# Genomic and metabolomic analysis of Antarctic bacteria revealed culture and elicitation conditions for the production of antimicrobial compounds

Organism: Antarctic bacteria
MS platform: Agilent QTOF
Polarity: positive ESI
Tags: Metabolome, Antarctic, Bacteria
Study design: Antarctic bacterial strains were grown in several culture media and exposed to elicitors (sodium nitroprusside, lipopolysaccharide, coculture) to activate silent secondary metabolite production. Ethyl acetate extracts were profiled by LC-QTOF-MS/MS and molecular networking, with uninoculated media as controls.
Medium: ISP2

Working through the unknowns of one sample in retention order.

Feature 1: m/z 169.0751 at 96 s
50.015 (7), 51.021 (14, C4H3+), 61.005 (7), 62.013 (11), 63.022 (100, C5H3+), 64.028 (11), 65.037 (49, C5H5+), 74.013 (10), 75.022 (9), 77.036 (17), 88.029 (13), 89.037 (80), 113.037 (55, C9H5+), 114.043 (16), 115.050 (19), 139.040 (8), 140.046 (18), 166.053 (9)
Result: Likely formula C11H8N2 ([M+H]+, ion C11H9N2+). This scan alone may not settle the call.
Structure candidates for C11H8N2 [M+H]+, most likely first: Norharman, c1ccc2c(c1)[nH]c1cnccc12 (0.18); C1=Cc2c[nH]c3cccc(c23)C=N1 (0.07); other (0.75)

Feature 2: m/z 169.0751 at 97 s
50.014 (12), 51.022 (27, C4H3+), 52.016 (12), 62.016 (25), 63.022 (100, C5H3+), 65.036 (35), 66.039 (11), 74.013 (15), 75.022 (47), 86.013 (14), 87.020 (25), 88.015 (9), 88.030 (15), 89.038 (59, C7H5+), 90.043 (18), 114.044 (19), 115.050 (31), 117.057 (9)
Result: Likely formula C11H8N2 ([M+H]+, ion C11H9N2+). This scan alone may not settle the call.
Structure candidates for C11H8N2 [M+H]+, most likely first: Norharman, c1ccc2c(c1)[nH]c1cnccc12 (0.18); C1=Cc2c[nH]c3cccc(c23)C=N1 (0.07); other (0.75)

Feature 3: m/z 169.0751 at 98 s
51.022 (33, C4H3+), 52.026 (12), 63.023 (92, C5H3+), 65.039 (41, C5H5+), 75.025 (9), 78.035 (9, C5H4N+), 86.014 (28), 87.027 (8), 88.028 (32), 89.037 (100, C7H5+), 90.039 (22), 103.043 (12), 113.039 (25, C9H5+), 114.032 (13), 114.042 (11), 115.053 (24, C9H7+), 140.047 (31), 141.054 (10)
Result: [M+H]+ of C11H8N2; best candidate, uncertain: Norharman, c1ccc2c(c1)[nH]c1cnccc12.
Structure candidates for C11H8N2 [M+H]+, most likely first: Norharman, c1ccc2c(c1)[nH]c1cnccc12 (0.52); C1=Cc2c[nH]c3cccc(c23)C=N1 (0.04); other (0.44)

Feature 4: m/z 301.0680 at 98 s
52.030 (36), 57.068 (32), 66.008 (33), 68.996 (100, C3HO2+), 77.038 (27, C6H5+), 89.039 (39, C7H5+), 91.053 (68, C7H7+), 95.012 (25, C5H3O2+), 111.006 (61, C5H3O3+), 115.054 (34, C9H7+), 127.053 (47, C10H7+), 128.058 (42), 129.065 (27), 131.048 (51, C9H7O+), 139.000 (54), 139.054 (30, C11H7+), 172.113 (25), 185.030 (28)
Result: Ion formula C16H13O6+; adduct and structure open. This scan alone may not settle the call.

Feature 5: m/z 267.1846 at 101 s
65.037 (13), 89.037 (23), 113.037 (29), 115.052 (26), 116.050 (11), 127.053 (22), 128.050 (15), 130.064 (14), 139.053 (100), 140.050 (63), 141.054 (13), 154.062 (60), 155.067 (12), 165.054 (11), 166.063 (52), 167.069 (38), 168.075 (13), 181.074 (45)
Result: Reads as calcium adduct ion (CaC14H29NO+).

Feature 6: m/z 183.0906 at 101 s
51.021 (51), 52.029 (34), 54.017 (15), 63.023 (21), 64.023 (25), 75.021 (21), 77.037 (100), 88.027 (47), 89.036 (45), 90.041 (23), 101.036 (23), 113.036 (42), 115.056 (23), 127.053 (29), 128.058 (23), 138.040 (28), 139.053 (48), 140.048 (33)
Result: Ion formula C12H11N2+; adduct and structure open. This scan alone may not settle the call.

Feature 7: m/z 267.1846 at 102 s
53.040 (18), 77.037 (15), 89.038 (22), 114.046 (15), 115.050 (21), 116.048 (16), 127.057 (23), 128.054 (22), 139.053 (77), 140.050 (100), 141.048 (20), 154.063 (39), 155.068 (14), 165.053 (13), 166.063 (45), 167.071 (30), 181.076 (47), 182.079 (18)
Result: Reads as calcium adduct ion (CaC14H29NO+).

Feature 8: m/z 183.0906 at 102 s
51.021 (63, C4H3+), 52.020 (21), 53.040 (35, C4H5+), 63.023 (49, C5H3+), 65.037 (25, C5H5+), 75.022 (64), 77.037 (58, C6H5+), 87.019 (35), 88.032 (20), 89.036 (100), 91.050 (25), 99.016 (20), 101.037 (46), 113.039 (21, C9H5+), 126.041 (18), 127.052 (70, C10H7+), 128.057 (33), 139.053 (22, C11H7+)
Result: Likely formula C12H10N2 ([M+H]+, ion C12H11N2+).
Structure candidates for C12H10N2 [M+H]+, most likely first: 5,10-dihydrophenazine, c1ccc2c(c1)Nc1ccccc1N2 (0.07); 9H-carbazol-3-amine, Nc1ccc2[nH]c3ccccc3c2c1 (0.05); other (0.88)

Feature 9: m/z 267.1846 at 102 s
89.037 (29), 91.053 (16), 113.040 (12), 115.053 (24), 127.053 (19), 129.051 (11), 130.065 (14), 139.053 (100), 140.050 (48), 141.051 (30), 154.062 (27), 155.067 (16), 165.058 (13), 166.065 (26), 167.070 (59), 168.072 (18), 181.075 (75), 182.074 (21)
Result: Reads as calcium adduct ion (CaC14H29NO+).

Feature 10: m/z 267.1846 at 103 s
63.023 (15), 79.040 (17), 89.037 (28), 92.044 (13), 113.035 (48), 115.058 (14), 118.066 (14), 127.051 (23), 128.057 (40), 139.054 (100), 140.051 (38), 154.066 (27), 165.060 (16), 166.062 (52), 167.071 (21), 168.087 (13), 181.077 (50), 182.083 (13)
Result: Reads as calcium adduct ion (CaC14H29NO+).

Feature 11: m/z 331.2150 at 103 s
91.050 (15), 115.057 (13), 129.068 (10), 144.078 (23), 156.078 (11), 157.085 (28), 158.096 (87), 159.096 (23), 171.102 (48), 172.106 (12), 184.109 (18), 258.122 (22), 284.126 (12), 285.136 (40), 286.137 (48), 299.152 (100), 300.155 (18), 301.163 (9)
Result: Ion formula probably C23H27N2+. This scan alone may not settle the call. Some main peaks are unassigned, so the spectrum may be mixed.

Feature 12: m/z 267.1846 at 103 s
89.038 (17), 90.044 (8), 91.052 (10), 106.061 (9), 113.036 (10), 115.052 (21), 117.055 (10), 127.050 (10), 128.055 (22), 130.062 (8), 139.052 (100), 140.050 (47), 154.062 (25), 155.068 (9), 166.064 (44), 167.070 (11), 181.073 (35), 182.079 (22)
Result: Reads as calcium adduct ion (CaC14H29NO+).

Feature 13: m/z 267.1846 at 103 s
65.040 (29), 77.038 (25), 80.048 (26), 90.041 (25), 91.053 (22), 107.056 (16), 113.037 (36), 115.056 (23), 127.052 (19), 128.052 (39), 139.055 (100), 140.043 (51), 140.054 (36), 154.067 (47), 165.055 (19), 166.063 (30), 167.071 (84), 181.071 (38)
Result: Reads as calcium adduct ion (CaC14H29NO+).

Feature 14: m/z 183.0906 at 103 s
51.021 (100, C4H3+), 53.029 (39), 53.038 (83, C4H5+), 55.029 (21, C2H3N2+), 63.022 (53, C5H3+), 75.021 (62), 77.038 (31, C6H5+), 80.050 (62, C5H6N+), 87.023 (27), 89.026 (23), 90.040 (24), 101.040 (28, C8H5+), 126.044 (22), 127.055 (28, C10H7+), 128.046 (28), 139.058 (34), 140.049 (46, C10H6N+), 154.068 (30)
Result: Likely formula C12H10N2 ([M+H]+, ion C12H11N2+).
Structure candidates for C12H10N2 [M+H]+, most likely first: 5,10-dihydrophenazine, c1ccc2c(c1)Nc1ccccc1N2 (0.12); other (0.88)

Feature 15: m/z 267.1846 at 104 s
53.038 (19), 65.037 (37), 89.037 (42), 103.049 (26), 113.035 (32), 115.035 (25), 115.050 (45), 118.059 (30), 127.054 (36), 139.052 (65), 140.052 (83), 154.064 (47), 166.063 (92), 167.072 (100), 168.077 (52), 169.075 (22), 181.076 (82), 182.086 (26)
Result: Reads as calcium adduct ion (CaC14H29NO+).
